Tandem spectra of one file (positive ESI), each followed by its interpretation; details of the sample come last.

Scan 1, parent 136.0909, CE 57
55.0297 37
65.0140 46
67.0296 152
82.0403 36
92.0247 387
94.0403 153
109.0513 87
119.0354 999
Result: No formula scored well. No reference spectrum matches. The spectrum may be mixed. Retention time: 100 s.

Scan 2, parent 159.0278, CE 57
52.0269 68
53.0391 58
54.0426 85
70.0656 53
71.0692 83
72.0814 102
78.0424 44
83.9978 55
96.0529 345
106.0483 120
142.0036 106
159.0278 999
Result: Ion formula C5H4N4NaO+; adduct and structure open. This ion alone may not settle the call. Retention time: 100 s.

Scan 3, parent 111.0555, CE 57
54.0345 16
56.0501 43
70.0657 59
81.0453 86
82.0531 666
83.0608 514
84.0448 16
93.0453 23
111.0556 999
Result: Likely Imidazole-4-acetaldehyde, O=CCc1c[nH]cn1 (C5H6N2O, [M+H]+). Class: Azoles. Retention time: 101 s.
Chance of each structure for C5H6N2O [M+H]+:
- Imidazole-4-acetaldehyde, O=CCc1c[nH]cn1 0.82
- not listed 0.18
Fragment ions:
- 56.0501 C3H6N+ loss of C2HNO
- 81.0453 C4H5N2+ loss of CH2O
- 83.0608 C4H7N2+ loss of CO
- 111.0556 C5H7N2O+ (precursor)

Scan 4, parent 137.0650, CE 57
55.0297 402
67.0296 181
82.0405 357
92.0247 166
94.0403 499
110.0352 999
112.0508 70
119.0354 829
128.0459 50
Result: Best ion formula, uncertain: C5H6N5+. What was isolated is the M+1 isotope of that ion. The spectrum may be mixed. Retention time: 101 s.

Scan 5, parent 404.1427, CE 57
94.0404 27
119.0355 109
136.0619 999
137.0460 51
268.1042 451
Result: Formula candidates: C15H18N9O5+, score 0.67. The first would be C15H17N9O5 as [M+H]+. Assuming C15H18N9O5+: assigned ions: 268.1042 C10H14N5O4+, 137.0460 C5H5N4O+, 136.0619 C5H6N5+, 119.0355 C5H3N4+. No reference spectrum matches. Retention time: 101 s.

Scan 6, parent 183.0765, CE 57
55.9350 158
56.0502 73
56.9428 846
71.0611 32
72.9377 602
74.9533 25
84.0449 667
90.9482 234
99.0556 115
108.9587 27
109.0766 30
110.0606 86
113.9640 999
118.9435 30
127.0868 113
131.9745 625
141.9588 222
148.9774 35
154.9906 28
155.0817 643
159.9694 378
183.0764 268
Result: Ion formula C8H11N2O3+; adduct and structure open. This ion alone may not settle the call. Much of the strong signal is not assigned to this ion. The spectrum may be mixed. Retention time: 103 s.

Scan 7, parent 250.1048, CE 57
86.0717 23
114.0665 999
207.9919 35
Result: Best ion formula, uncertain: C11H17NNaO4+. This ion alone may not settle the call. Retention time: 103 s.

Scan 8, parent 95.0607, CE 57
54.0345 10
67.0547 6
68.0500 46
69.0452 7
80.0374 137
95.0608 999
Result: C5H7N2+; most likely C5H6N2 as [M+H]+. No structure assigned. Retention time: 103 s.
Chance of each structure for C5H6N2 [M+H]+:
- 2-methylpyrazine, Cc1cnccn1 0.30
- not listed 0.70
Fragment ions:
- 54.0345 C3H4N+ loss of C2H3N
- 68.0500 C4H6N+ loss of HCN
- 69.0452 C3H5N2+ loss of C2H2
- 80.0374 C4H4N2+•
- 95.0608 C5H7N2+ (precursor)

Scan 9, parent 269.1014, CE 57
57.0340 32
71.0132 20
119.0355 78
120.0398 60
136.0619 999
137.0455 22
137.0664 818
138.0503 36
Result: Fragments with one fitting formula: 136.0619 C5H6N5+, 119.0355 C5H3N4+. Often a marker: 136.0619 (protonated adenine); isomers are possible. No formula scored well. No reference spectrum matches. The spectrum may be mixed. Retention time: 103 s.

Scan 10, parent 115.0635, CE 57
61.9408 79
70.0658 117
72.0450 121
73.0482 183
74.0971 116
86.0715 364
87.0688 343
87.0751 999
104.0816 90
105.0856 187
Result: Neutral losses: CO to 87.0688. Fragments with one fitting formula: 72.0450 C3H6NO+, 70.0658 C4H8N+. No formula scored well. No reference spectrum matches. The spectrum may be mixed. Retention time: 104 s.

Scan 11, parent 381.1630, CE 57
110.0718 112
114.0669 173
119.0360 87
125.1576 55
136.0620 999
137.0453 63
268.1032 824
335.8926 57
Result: Fragments with one fitting formula: 136.0620 C5H6N5+, 119.0360 C5H3N4+, 114.0669 C4H8N3O+, 110.0718 C5H8N3+. Often a marker: 136.0620 (protonated adenine); isomers are possible. No formula scored well. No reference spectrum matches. Retention time: 104 s.

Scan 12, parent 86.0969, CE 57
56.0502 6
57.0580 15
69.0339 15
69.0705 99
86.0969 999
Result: C5H12N+; most likely C5H11N as [M+H]+. No structure assigned. Retention time: 104 s.
Chance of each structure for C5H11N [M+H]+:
- Piperidine, C1CCNCC1 0.38
- 3-methylbutan-1-imine, CC(C)CC=N 0.10
- 2-methylbutan-1-imine, CCC(C)C=N 0.04
- not listed 0.48
Fragment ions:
- 56.0502 C3H6N+ loss of C2H6
- 69.0705 C5H9+ loss of NH3
- 86.0969 C5H12N+ (precursor)

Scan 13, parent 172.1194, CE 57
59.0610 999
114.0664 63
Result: C6H14N5O+; most likely C6H13N5O as [M+H]+. No structure assigned. Retention time: 105 s.
Chance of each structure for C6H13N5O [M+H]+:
- 2-amino-1-methyl-3,4,5,7,8,9-hexahydro-2H-purin-6-one, CN1C(=O)C2NCNC2NC1N 0.07
- 2-(methylamino)-1,2,3,4,5,7,8,9-octahydropurin-6-one, CNC1NC(=O)C2NCNC2N1 0.06
- not listed 0.87
Fragment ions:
- 59.0610 C2H7N2+
- 114.0664 C4H8N3O+ loss of C2H6N2

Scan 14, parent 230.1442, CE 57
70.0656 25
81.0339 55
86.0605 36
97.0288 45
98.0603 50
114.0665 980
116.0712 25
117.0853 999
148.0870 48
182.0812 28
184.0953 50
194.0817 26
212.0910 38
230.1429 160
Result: No formula scored well. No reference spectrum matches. Retention time: 105 s.

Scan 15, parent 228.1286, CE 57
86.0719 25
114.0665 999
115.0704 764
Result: Ion formula C8H15N6O2+; adduct and structure open. What was isolated is the M+1 isotope of that ion. Retention time: 105 s.

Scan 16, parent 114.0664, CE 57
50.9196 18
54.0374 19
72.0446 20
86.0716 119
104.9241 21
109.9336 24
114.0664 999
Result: Best ion formula, uncertain: C4H8N3O+. May be an in-source fragment. Retention time: 107 s.
Fragment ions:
- 72.0446 C3H6NO+ loss of CH2N2
- 86.0716 C3H8N3+ loss of CO
- 114.0664 C4H8N3O+ (precursor)

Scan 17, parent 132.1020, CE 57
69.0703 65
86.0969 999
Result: C6H14NO2+; most likely C6H13NO2 as [M+H]+. No structure assigned. Retention time: 107 s.
Chance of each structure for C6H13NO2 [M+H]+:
- Leucine, CC(C)CC(N)C(=O)O 0.34
- Isoleucine, CCC(C)C(N)C(=O)O 0.12
- Norleucine, CCCCC(N)C(=O)O 0.05
- not listed 0.49
Fragment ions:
- 69.0703 C5H9+ loss of CH5NO2
- 86.0969 C5H12N+ loss of CH2O2

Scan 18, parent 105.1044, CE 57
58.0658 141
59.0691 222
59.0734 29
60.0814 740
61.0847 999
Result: Fragments with one fitting formula: 60.0814 C3H10N+, 58.0658 C3H8N+. No formula scored well. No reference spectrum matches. The spectrum may be mixed. Retention time: 107 s.

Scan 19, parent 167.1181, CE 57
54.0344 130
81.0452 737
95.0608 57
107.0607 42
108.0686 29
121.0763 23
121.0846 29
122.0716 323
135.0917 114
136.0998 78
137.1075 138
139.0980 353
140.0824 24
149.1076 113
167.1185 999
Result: C9H15N2O+; most likely C9H14N2O as [M+H]+. No structure assigned. The spectrum may be mixed. Retention time: 108 s.
Fragment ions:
- 54.0344 C3H4N+
- 81.0452 C4H5N2+ loss of C5H10O
- 95.0608 C5H7N2+ loss of C4H8O
- 107.0607 C6H7N2+ loss of C3H8O
- 135.0917 C8H11N2+ loss of CH4O
- 136.0998 C8H12N2+•
- 137.1075 C8H13N2+ loss of CH2O
- 149.1076 C9H13N2+ loss of H2O
- 167.1185 C9H15N2O+ (precursor)

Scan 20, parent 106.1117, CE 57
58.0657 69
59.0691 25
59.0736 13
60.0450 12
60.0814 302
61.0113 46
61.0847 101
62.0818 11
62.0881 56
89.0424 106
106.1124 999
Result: Fragments with one fitting formula: 60.0814 C3H10N+. No formula scored well. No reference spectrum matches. Retention time: 108 s.

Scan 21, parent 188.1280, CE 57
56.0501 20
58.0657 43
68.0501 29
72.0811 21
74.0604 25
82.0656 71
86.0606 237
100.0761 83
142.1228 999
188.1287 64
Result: [M+H]+ of C9H17NO3; probably 4-methyl-2-(2-oxopropylamino)pentanoic acid, CC(=O)CNC(CC(C)C)C(=O)O or a near isomer. Class: Carboxylic acids and derivatives. Retention time: 109 s.
Chance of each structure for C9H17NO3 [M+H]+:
- 4-methyl-2-(2-oxopropylamino)pentanoic acid, CC(=O)CNC(CC(C)C)C(=O)O 0.75
- CC(C)CC(NC(C)C=O)C(=O)O 0.06
- not listed 0.19
Fragment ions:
- 58.0657 C3H8N+
- 82.0656 C5H8N+
- 86.0606 C4H8NO+
- 100.0761 C5H10NO+ loss of C4H8O2
- 142.1228 C8H16NO+ loss of CH2O2
- 188.1287 C9H18NO3+ (precursor)

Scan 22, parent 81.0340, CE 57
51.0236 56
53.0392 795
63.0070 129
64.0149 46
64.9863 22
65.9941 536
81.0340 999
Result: Neutral losses: CO to 53.0392. Fragments with one fitting formula: 53.0392 C4H5+. No formula scored well. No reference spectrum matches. Retention time: 109 s.

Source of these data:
Instrument: Thermo Q Exactive HF hybrid Orbitrap
Preparation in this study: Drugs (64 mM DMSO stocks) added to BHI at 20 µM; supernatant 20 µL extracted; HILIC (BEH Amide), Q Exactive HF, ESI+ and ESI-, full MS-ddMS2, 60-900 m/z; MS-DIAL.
Dose: 20 µM
Medium: Brain Heart Infusion
Treatment: Ranitidinehydrochloride
Material: bacterial growth medium
Run type: medium control
Title: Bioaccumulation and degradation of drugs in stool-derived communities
